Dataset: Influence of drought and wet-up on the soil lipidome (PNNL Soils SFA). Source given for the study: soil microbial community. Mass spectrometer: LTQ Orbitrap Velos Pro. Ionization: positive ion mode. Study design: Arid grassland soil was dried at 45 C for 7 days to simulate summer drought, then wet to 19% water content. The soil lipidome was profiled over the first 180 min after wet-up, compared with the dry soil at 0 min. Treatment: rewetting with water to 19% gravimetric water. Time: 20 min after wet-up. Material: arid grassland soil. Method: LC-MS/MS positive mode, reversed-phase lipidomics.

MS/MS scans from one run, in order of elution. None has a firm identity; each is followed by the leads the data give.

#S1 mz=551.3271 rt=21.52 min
327.078 [10], 383.140 [121] <C22H24O4P+>, 439.202 [565] <C26H32O4P+>, 495.265 [999] <C30H40O4P+ (C4H8 lost)>
551.326 [56] <precursor>
Result: Ion C34H48O4P+, likely [M+H]+ of C34H47O4P; structure open.
Candidates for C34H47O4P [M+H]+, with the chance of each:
  bis(2,4-ditert-butylphenyl) phenyl phosphate, CC(C)(C)c1ccc(OP(=O)(Oc2ccccc2)Oc2ccc(C(C)(C)C)cc2C(C)(C)C)c(C(C)(C)C)c1, p=28%
  CC(C)(C)c1ccc(OP(=O)(Oc2ccc(C(C)(C)C)cc2)Oc2ccc(C(C)(C)C)cc2C(C)(C)C)cc1 (in silico), p=3%
  something else, p=69%

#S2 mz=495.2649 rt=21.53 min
327.078 [99] <C18H16O4P+>, 383.140 [493] <C22H24O4P+>, 439.202 [999] <C26H32O4P+ (C4H8 lost)>, 495.265 [801] <precursor>
Result: Tentatively tris(4-tert-butylphenyl) phosphate, CC(C)(C)c1ccc(OP(=O)(Oc2ccc(C(C)(C)C)cc2)Oc2ccc(C(C)(C)C)cc2)cc1 (C30H39O4P, [M+H]+). Class: Organic phosphoric acids and derivatives.
Candidates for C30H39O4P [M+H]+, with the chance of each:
  tris(4-tert-butylphenyl) phosphate, CC(C)(C)c1ccc(OP(=O)(Oc2ccc(C(C)(C)C)cc2)Oc2ccc(C(C)(C)C)cc2)cc1, p=53%
  Tris(tert-butylphenyl) phosphate, CC(C)(C)c1ccccc1OP(=O)(Oc1ccccc1C(C)(C)C)Oc1ccccc1C(C)(C)C, p=9%
  tris[4-(2-methylpropyl)phenyl] phosphate, CC(C)Cc1ccc(OP(=O)(Oc2ccc(CC(C)C)cc2)Oc2ccc(CC(C)C)cc2)cc1, p=6%
  something else, p=32%

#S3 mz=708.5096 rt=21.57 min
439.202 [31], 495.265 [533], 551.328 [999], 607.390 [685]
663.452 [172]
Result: Neutral losses: C2H7N to 663.452. Formula candidates: C44H71NO4P+, score 0.13. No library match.

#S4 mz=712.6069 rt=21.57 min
236.110 [24], 456.457 [339], 457.487 [30], 474.452 [999] <C28H60NO4+>
475.425 [91], 502.470 [23], 676.805 [12], 693.816 [12]
694.754 [145]
Result: Ion C42H82NO7+, likely [M+H]+ of C42H81NO7; structure open. Class: Glycerolipids. This scan alone may not settle the call.

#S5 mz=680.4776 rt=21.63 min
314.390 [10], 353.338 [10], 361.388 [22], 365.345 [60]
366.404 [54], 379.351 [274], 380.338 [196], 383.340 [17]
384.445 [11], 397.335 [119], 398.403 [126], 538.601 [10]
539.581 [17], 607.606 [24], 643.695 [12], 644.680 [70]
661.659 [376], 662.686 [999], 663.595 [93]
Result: Best ion formula, uncertain: C42H67NO4P+. This ion alone may not settle the call. Some main peaks are unassigned, so the spectrum may be mixed.

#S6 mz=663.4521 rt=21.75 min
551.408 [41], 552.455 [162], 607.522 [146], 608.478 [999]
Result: Composition C42H64O4P+; not identified further. This scan alone may not settle the call.

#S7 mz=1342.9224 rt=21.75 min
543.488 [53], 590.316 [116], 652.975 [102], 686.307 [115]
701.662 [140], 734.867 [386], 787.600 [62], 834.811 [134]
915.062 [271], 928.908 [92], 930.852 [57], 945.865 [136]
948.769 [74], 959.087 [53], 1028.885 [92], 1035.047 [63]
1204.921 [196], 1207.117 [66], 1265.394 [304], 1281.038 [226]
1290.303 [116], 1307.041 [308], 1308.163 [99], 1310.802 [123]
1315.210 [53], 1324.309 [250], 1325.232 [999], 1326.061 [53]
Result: Composition C84H130NO8P2+; not identified further. This ion alone may not settle the call. Some main peaks are unassigned, so the spectrum may be mixed.

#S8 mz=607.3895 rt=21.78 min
383.141 [22], 439.202 [258] <C26H32O4P+>, 495.265 [999] <C30H40O4P+>, 551.328 [249] <C34H48O4P+ (C4H8 lost)>
Result: Ion C38H56O4P+, likely [M+H]+ of C38H55O4P; structure open. Class: Organic phosphoric acids and derivatives.
Candidates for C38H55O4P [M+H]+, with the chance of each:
  CC(C)(C)c1ccc(OP(=O)(Oc2ccc(C(C)(C)C)cc2C(C)(C)C)Oc2ccc(C(C)(C)C)cc2C(C)(C)C)cc1 (in silico), p=16%
  (2-tert-butylphenyl) bis(2,4-ditert-butylphenyl) phosphate, CC(C)(C)c1ccc(OP(=O)(Oc2ccccc2C(C)(C)C)Oc2ccc(C(C)(C)C)cc2C(C)(C)C)c(C(C)(C)C)c1, p=4%
  something else, p=80%

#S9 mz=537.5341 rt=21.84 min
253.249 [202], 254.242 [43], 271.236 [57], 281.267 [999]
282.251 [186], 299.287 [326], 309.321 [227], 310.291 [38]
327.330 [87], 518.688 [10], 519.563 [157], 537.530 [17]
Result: Composition C34H69N2O2+; not identified further. This scan alone may not settle the call. Some main peaks are unassigned, so the spectrum may be mixed.

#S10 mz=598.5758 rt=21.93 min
95.085 [23], 97.101 [18], 109.101 [17], 111.116 [10]
268.299 [29], 280.299 [282] <C19H38N+>, 282.279 [12], 298.310 [384] <C19H40NO+>
300.289 [139] <C18H38NO2+>, 316.321 [24], 562.555 [117] <C37H72NO2+ (2 H2O lost)>, 580.565 [999] <C37H74NO3+ (H2O lost)>
Result: Tentatively the lipid Cer 37:0;O3 (C37H75NO4, [M+H]+).

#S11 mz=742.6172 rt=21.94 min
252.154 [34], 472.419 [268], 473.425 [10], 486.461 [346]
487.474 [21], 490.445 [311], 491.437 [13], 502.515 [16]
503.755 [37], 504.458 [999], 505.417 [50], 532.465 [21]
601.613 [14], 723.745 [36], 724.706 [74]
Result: Composition C43H84NO8+; not identified further. This scan alone may not settle the call.

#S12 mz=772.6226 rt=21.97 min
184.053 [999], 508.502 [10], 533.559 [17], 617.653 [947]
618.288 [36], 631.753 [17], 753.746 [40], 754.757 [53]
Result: Best ion formula, uncertain: C44H87NO7P+. This scan alone may not settle the call.

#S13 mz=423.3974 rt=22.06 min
95.085 [86] <C7H11+>, 107.085 [35] <C8H11+>, 109.101 [112] <C8H13+>, 121.101 [53] <C9H13+>
123.117 [89] <C9H15+>, 133.101 [31] <C10H13+>, 135.117 [82] <C10H15+>, 137.132 [45] <C10H17+>
147.117 [42] <C11H15+>, 149.132 [100] <C11H17+>, 161.132 [42] <C12H17+>, 163.148 [93] <C12H19+>
175.148 [48] <C13H19+>, 177.163 [82] <C13H21+>, 189.163 [71] <C14H21+>, 191.179 [69] <C14H23+>
203.179 [103] <C15H23+>, 205.195 [56] <C15H25+>, 217.195 [110] <C16H25+>, 219.210 [33] <C16H27+>
231.210 [77] <C17H27+>, 245.226 [76] <C18H29+>, 257.226 [57] <C19H29+>, 271.242 [45] <C20H31+>
285.257 [37] <C21H33+>, 297.257 [39] <C22H33+>, 299.273 [69] <C22H35+>, 423.398 [999] <precursor>
Result: Best ion formula, uncertain: C31H51+.

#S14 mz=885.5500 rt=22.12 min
519.240 [12], 547.233 [999] <C33H31N4O4+>, 548.234 [11], 575.228 [17]
579.260 [151] <C34H35N4O5+>, 606.247 [360] <C35H34N4O6+•>, 607.255 [852] <C35H35N4O6+>, 608.259 [11]
825.531 [14], 857.557 [94] <C54H73N4O5+ (CO lost)>, 885.551 [69] <precursor>
Result: [M+H]+ of C55H72N4O6; a weak lead is Pheophytin-b, C=Cc1c(C)c2cc3nc(c4c5[nH]c(cc6nc(cc1[nH]2)C(C=O)=C6CC)c(C)c5C(=O)C4C(=O)OC)C(CCC(=O)OCC=C(C)CCCC(C)CCCC(C)CCCC(C)C)C3C or something close to it. Class: Tetrapyrroles and derivatives.
Candidates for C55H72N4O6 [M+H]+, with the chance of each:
  Pheophytin-b, C=Cc1c(C)c2cc3nc(c4c5[nH]c(cc6nc(cc1[nH]2)C(C=O)=C6CC)c(C)c5C(=O)C4C(=O)OC)C(CCC(=O)OCC=C(C)CCCC(C)CCCC(C)CCCC(C)C)C3C, p=67%
  something else, p=33%

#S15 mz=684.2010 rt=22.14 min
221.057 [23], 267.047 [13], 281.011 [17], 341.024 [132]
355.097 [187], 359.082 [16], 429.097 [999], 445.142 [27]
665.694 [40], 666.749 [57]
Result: Likely siloxane background ion. This scan alone may not settle the call.

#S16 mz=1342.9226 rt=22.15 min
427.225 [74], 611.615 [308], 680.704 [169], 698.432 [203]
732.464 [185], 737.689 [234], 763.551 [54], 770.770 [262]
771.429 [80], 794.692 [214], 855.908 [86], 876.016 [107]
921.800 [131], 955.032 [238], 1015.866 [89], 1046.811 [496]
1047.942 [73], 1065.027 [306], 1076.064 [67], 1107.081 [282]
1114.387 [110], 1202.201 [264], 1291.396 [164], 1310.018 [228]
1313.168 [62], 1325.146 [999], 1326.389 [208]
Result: Best ion formula, uncertain: C84H130NO8P2+. This ion alone may not settle the call. Some main peaks are unassigned, so the spectrum may be mixed.

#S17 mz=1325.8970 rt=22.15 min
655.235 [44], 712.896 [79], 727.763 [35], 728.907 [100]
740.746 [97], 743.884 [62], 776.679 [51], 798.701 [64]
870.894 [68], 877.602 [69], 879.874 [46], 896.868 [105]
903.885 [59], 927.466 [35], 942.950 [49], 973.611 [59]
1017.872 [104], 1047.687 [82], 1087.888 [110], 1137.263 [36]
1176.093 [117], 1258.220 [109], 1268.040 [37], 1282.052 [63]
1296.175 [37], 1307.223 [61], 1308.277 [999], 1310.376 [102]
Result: Best ion formula, uncertain: C84H127O8P2+. This ion alone may not settle the call. Some main peaks are unassigned, so the spectrum may be mixed.

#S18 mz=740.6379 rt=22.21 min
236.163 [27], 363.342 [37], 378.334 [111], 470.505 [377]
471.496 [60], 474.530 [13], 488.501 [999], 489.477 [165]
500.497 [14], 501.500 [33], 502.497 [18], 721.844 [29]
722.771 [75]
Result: Composition C44H86NO7+; not identified further. This scan alone may not settle the call.

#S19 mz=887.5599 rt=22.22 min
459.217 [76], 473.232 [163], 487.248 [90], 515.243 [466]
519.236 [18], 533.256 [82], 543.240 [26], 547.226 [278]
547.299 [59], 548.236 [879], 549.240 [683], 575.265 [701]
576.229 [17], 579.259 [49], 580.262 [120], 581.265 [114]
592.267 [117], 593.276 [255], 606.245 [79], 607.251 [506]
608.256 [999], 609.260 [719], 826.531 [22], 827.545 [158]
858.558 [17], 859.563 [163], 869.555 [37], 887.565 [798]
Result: Best ion formula, uncertain: C55H73N4O6+. The selected precursor is its M+2 isotope peak.
